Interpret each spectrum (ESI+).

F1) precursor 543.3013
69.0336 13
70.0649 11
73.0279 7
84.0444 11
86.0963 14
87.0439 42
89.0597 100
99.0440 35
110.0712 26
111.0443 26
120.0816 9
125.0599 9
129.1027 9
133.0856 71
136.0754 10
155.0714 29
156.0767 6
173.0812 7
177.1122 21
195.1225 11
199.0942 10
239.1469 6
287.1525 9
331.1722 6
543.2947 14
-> Low-mass fragments fit 173.0812 C8H13O4+, 136.0754 C8H10NO+, 133.0856 C6H13O3+, 129.1027 C6H13N2O+, 125.0599 C7H9O2+, 111.0443 C6H7O2+, 110.0712 C5H8N3+, 99.0440 C5H7O2+, 89.0597 C4H9O2+, 87.0439 C4H7O2+, 86.0963 C5H12N+, 84.0444 C4H6NO+, 73.0279 C3H5O2+, 70.0649 C4H8N+, 69.0336 C4H5O+. Often a marker: 133.0856 (polyethylene glycol unit), 110.0712 (histidine immonium), 89.0597 (polyethylene glycol unit); isomers are possible. Observed at 8.0 min. Collision energy 32.

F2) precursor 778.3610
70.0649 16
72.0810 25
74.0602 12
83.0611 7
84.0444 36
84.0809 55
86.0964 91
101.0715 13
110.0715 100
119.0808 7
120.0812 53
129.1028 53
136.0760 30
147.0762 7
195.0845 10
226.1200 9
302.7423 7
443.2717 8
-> Low-mass fragments fit 147.0762 C5H11N2O3+, 136.0760 C8H10NO+, 129.1028 C6H13N2O+, 120.0812 C8H10N+, 110.0715 C5H8N3+, 101.0715 C4H9N2O+, 86.0964 C5H12N+, 84.0809 C5H10N+, 84.0444 C4H6NO+, 74.0602 C3H8NO+, 72.0810 C4H10N+, 70.0649 C4H8N+. Often a marker: 136.0760 (tyrosine immonium), 120.0812 (phenylalanine immonium), 110.0715 (histidine immonium); isomers are possible. Observed at 8.0 min. Collision energy 32.

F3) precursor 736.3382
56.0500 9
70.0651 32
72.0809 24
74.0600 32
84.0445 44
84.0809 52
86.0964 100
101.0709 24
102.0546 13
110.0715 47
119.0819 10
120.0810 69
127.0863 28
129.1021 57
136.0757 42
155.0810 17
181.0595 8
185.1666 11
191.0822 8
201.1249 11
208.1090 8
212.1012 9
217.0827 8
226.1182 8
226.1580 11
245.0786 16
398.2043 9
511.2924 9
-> Low-mass fragments fit 136.0757 C8H10NO+, 129.1021 C6H13N2O+, 127.0863 C6H11N2O+, 120.0810 C8H10N+, 119.0819 C4H11N2O2+, 110.0715 C5H8N3+, 102.0546 C4H8NO2+, 101.0709 C4H9N2O+, 86.0964 C5H12N+, 84.0809 C5H10N+, 84.0445 C4H6NO+, 74.0600 C3H8NO+, 72.0809 C4H10N+, 70.0651 C4H8N+, 56.0500 C3H6N+. Often a marker: 136.0757 (tyrosine immonium), 120.0810 (phenylalanine immonium), 110.0715 (histidine immonium); isomers are possible. The spectrum may be mixed. Observed at 8.0 min. Collision energy 32.

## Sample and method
Acquired on: Thermo Q Exactive HF-X Orbitrap
Run type: pooled QC
Sample metadata: material: Seminal plasma; chromatography: Reversed phase; Acquity UPLC HSS T3 C18 (100 x 2.1mm, 1.8um)
Title: Sperm Environmental Epigenetics and Development Study (SEEDS)
